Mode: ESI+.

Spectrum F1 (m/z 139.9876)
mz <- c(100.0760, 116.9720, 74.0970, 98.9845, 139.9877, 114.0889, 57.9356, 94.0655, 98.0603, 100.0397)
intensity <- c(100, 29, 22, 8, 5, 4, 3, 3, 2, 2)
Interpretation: Formula: undetermined. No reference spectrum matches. RT = 812 s CE 30.

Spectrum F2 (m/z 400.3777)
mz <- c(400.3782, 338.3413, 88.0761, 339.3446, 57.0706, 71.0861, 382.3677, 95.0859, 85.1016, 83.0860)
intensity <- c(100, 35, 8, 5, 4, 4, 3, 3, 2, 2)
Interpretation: Ion C24H50NO3+, likely [M+H]+ of C24H49NO3; structure open. RT = 811 s CE 30.

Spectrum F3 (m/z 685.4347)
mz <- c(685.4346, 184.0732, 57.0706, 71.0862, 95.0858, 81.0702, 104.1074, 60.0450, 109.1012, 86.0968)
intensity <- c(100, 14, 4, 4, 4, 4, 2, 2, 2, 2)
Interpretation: Fragments with one fitting formula: 109.1012 C8H13+, 104.1074 C5H14NO+, 95.0858 C7H11+, 86.0968 C5H12N+, 81.0702 C6H9+. Often a marker: 104.1074 (choline); isomers are possible. Formula: undetermined. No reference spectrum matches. RT = 812 s CE 30.

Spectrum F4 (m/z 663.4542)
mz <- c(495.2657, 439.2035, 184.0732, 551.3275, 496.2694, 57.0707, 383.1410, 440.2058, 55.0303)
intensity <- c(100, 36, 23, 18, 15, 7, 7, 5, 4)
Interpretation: [M+H]+ of C42H63O4P, probably Tris(2,4-di-tert-butylphenyl)phosphate, CC(C)(C)c1ccc(OP(=O)(Oc2ccc(C(C)(C)C)cc2C(C)(C)C)Oc2ccc(C(C)(C)C)cc2C(C)(C)C)c(C(C)(C)C)c1. Class: Organic phosphoric acids and derivatives. RT = 810 s CE 30.
Peak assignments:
  495.2657 = C30H40O4P+
  439.2035 = C26H32O4P+
  383.1410 = C22H24O4P+
  57.0707 = C4H9+
Candidates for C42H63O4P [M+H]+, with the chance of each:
  Tris(2,4-di-tert-butylphenyl)phosphate, CC(C)(C)c1ccc(OP(=O)(Oc2ccc(C(C)(C)C)cc2C(C)(C)C)Oc2ccc(C(C)(C)C)cc2C(C)(C)C)c(C(C)(C)C)c1 81%
  not listed 19%

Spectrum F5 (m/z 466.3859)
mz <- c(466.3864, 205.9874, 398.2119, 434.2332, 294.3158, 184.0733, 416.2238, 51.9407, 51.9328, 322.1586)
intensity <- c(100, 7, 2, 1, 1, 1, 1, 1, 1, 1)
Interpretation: Composition C26H53NNaO4+; not identified further. Another ion of the same compound would help confirm this. RT = 812 s CE 30.

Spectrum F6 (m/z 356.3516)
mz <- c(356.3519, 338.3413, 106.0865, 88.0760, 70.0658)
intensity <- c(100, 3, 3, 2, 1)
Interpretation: Composition C22H46NO2+; not identified further. RT = 811 s CE 30.
Peak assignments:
  356.3519 = C22H46NO2+ precursor
  106.0865 = C4H12NO2+
  88.0760 = C4H10NO+
  70.0658 = C4H8N+
Candidates, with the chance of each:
  n-oleyldiethanolamine, CCCCCCCCC=CCCCCCCCCN(CCO)CCO as [M+H]+ 41%
  16-cyclohexylhexadecanoic acid, O=C(O)CCCCCCCCCCCCCCCC1CCCCC1 as [M+NH4]+ 19%
  not listed 40%

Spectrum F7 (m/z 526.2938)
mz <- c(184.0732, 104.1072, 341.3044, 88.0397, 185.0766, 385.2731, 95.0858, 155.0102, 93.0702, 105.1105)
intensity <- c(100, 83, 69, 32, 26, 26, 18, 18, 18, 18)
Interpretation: Best ion formula, uncertain: C27H45NO7P+. This scan alone may not settle the call. The spectrum may be mixed. RT = 811 s CE 30.
Peak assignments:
  184.0732 = C5H15NO4P+
  155.0102 = C3H8O5P+
  104.1072 = C5H14NO+
  95.0858 = C7H11+
  93.0702 = C7H9+
  88.0397 = C3H6NO2+

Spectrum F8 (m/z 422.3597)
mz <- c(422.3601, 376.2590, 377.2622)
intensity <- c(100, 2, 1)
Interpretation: Composition C24H49NNaO3+; not identified further. Another ion of the same compound would help confirm this. RT = 811 s CE 30.

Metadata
Organism: Mus musculus
Instrument: Thermo Q Exactive Orbitrap
Method: positive mode
Time: day 21 after surgery
Material: kidney
Strain: C57BL/6
Treatment: unilateral ischemia-reperfusion (UIR)
Project: The metabolomic resetting effect of FG4592 in AKI to CKD transition-day 21
